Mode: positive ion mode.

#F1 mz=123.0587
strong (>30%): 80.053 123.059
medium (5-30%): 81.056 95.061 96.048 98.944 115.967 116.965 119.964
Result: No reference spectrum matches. No confident formula. Losses from the precursor: HCN to 96.048, HNCO to 80.053. Retention time: 9.0 min.

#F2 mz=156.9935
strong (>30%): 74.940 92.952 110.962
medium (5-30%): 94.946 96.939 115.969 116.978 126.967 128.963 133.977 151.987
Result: Reads as inorganic or metal-containing ion. Retention time: 9.0 min.

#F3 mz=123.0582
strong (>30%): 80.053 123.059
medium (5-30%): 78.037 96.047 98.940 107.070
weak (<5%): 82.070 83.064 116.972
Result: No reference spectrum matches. No confident formula. Losses from the precursor: HCN to 96.047, HNCO to 80.053, CH3NO to 78.037. Retention time: 9.0 min.

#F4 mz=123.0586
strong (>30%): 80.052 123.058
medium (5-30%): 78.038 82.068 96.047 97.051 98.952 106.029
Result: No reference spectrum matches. No confident formula. Losses from the precursor: HCN to 96.047, HNCO to 80.052, CH3NO to 78.038. Retention time: 9.0 min.

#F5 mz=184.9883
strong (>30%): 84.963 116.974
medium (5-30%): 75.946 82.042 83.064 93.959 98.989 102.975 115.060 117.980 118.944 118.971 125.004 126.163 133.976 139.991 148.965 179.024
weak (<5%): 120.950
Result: Reads as inorganic or metal-containing ion. This scan alone may not settle the call. Retention time: 9.1 min.

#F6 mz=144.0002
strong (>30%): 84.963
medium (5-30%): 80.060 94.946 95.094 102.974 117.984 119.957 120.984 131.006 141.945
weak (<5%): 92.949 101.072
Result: Reads as inorganic or metal-containing ion. Retention time: 9.2 min.

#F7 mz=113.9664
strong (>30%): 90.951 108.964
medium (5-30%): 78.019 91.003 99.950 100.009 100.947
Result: Reads as inorganic or metal-containing ion. This scan alone may not settle the call. Retention time: 9.2 min.

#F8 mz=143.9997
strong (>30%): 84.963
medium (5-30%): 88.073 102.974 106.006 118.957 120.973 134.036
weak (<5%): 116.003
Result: Reads as inorganic or metal-containing ion. This scan alone may not settle the call. Retention time: 9.2 min.

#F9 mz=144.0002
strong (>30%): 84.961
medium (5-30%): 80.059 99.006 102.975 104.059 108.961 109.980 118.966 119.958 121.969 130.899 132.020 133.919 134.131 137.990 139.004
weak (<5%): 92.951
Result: Reads as inorganic or metal-containing ion. This scan alone may not settle the call. Retention time: 9.4 min.

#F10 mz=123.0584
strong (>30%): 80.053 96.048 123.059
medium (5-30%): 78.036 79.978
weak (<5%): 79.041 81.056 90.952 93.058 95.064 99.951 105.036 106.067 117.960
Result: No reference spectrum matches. No confident formula. Losses from the precursor: HCN to 96.048, HNCO to 80.053. Retention time: 9.5 min.

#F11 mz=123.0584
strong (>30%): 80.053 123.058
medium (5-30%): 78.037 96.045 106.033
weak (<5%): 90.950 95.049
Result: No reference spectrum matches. No confident formula. Losses from the precursor: HNCO to 80.053, CH3NO to 78.037. Retention time: 9.5 min.

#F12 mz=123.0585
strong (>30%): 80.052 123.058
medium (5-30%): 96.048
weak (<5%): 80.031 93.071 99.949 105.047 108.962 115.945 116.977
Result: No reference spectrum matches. No confident formula. Losses from the precursor: HCN to 96.048, HNCO to 80.052. Retention time: 9.5 min.

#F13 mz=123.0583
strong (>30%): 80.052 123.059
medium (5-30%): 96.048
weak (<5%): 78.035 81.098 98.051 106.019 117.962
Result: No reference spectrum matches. No confident formula. Losses from the precursor: HCN to 96.048, HNCO to 80.052. Retention time: 9.5 min.

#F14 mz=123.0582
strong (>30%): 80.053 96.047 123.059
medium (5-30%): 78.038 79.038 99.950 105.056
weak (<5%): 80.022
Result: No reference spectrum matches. No confident formula. Losses from the precursor: HCN to 96.047. Retention time: 9.5 min.

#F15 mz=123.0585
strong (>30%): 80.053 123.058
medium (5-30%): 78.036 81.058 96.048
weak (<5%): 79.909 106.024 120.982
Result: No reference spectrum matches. No confident formula. Losses from the precursor: HCN to 96.048, HNCO to 80.053, CH3NO to 78.036. Retention time: 9.5 min.

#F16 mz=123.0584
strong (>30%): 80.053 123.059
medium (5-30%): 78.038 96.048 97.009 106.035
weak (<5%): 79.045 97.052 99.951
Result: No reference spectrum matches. No confident formula. Losses from the precursor: HCN to 96.048, HNCO to 80.053. Retention time: 9.6 min.

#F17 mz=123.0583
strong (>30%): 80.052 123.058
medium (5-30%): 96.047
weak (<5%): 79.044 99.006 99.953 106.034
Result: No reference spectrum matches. No confident formula. Losses from the precursor: HCN to 96.047, HNCO to 80.052. Retention time: 9.6 min.

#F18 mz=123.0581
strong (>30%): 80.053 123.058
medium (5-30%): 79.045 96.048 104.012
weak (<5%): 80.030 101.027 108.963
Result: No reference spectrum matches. No confident formula. Losses from the precursor: HCN to 96.048, HNCO to 80.053. Retention time: 9.6 min.

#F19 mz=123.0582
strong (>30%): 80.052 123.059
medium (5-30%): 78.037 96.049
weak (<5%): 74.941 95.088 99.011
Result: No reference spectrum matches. No confident formula. Losses from the precursor: HNCO to 80.052, CH3NO to 78.037. Retention time: 9.6 min.

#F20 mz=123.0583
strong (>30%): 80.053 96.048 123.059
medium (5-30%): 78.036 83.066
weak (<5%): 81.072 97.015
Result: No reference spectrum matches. No confident formula. Losses from the precursor: HCN to 96.048, HNCO to 80.053, CH3NO to 78.036. Retention time: 9.7 min.

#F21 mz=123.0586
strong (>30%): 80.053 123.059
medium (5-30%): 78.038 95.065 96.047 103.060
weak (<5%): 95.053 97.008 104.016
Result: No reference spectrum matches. No confident formula. Losses from the precursor: HCN to 96.047, HNCO to 80.053, CH3NO to 78.038. Retention time: 9.7 min.

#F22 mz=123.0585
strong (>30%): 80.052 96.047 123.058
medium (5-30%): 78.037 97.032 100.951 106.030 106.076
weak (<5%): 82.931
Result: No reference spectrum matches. No confident formula. Losses from the precursor: HCN to 96.047, HNCO to 80.052, CH3NO to 78.037. Retention time: 9.7 min.

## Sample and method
Species: Mus musculus
Instrument: maXis
Material: heart tissue
Health: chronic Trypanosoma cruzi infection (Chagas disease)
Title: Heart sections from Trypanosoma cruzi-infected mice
